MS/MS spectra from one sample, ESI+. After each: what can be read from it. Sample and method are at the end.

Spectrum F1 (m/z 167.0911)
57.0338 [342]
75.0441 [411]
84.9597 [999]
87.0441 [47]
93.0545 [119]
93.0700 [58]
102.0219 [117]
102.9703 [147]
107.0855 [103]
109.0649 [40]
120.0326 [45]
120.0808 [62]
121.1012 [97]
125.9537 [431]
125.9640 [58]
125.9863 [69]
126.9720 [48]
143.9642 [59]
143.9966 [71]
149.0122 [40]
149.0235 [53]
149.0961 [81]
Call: C6H15O5+; most likely C6H14O5 as [M+H]+. No structure assigned. Some main peaks are unassigned, so the spectrum may be mixed. Eluted at 3.1 min.

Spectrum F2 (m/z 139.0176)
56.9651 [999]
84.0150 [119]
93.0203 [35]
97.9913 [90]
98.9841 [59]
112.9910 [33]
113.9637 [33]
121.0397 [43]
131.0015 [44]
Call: Probably not a sample metabolite as such: calcium adduct ion, CaC4H7N2O+. Eluted at 3.1 min.

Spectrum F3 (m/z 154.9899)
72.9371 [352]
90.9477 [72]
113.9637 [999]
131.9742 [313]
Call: Likely inorganic or metal-containing ion. Eluted at 3.1 min.

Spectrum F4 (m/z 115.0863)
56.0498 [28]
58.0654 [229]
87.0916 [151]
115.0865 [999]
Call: Tentatively 1,3-Dimethyl-2-imidazolidinone, CN1CCN(C)C1=O (C5H10N2O, [M+H]+). Eluted at 3.1 min.
Candidates for C5H10N2O [M+H]+, with the chance of each: 1,3-Dimethyl-2-imidazolidinone, CN1CCN(C)C1=O 0.68; 1-methylpiperazin-2-one, CN1CCNCC1=O 0.07; other 0.25
Assigned peaks: m/z 115.0865 C5H11N2O+ (precursor); m/z 87.0916 C4H11N2+ (CO lost); m/z 58.0654 C3H8N+ (C2H3NO lost); m/z 56.0498 C3H6N+ (C2H5NO lost)

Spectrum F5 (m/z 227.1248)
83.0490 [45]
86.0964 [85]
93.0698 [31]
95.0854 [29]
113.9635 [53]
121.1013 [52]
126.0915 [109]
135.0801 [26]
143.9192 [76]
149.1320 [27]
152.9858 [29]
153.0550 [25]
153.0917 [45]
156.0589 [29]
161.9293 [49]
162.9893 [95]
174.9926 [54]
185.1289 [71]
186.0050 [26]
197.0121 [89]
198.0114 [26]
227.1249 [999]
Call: The ion is C8H15N6O2+. May be an in-source fragment. Eluted at 3.1 min.

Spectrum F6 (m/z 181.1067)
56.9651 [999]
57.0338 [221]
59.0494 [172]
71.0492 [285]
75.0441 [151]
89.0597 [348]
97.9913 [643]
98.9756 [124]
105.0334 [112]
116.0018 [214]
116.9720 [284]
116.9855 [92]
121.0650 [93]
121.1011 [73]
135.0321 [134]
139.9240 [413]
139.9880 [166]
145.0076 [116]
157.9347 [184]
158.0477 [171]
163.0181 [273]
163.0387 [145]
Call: C7H17O5+; most likely C7H16O5 as [M+H]+. No structure assigned. Some main peaks are unassigned, so the spectrum may be mixed. Eluted at 3.1 min.

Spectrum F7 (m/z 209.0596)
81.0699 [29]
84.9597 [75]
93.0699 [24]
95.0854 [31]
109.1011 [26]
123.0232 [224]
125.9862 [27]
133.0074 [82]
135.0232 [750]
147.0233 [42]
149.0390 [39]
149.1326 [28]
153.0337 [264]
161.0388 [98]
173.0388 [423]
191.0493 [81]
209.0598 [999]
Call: Probably not a sample metabolite as such: calcium adduct ion, CaC8H13N2O2+. This scan alone may not settle the call. Eluted at 3.1 min.

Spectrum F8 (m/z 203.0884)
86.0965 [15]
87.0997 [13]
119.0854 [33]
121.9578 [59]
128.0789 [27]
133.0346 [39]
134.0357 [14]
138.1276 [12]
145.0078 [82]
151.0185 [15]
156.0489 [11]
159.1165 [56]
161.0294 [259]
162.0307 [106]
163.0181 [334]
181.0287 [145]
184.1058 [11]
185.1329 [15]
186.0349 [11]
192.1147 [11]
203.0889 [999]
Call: Ion formula probably C7H16NaO5+. Another ion of the same compound would help confirm this. Eluted at 3.2 min.

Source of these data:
Sample origin: Mandrillus sphinx
MS platform: Q Exactive
Preparation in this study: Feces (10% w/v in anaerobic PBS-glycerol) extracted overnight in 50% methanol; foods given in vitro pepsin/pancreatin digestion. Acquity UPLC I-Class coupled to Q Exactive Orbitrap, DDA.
Material: feces
Extract: 50% methanol
Method: LC-MS/MS, Q Exactive, DDA
Data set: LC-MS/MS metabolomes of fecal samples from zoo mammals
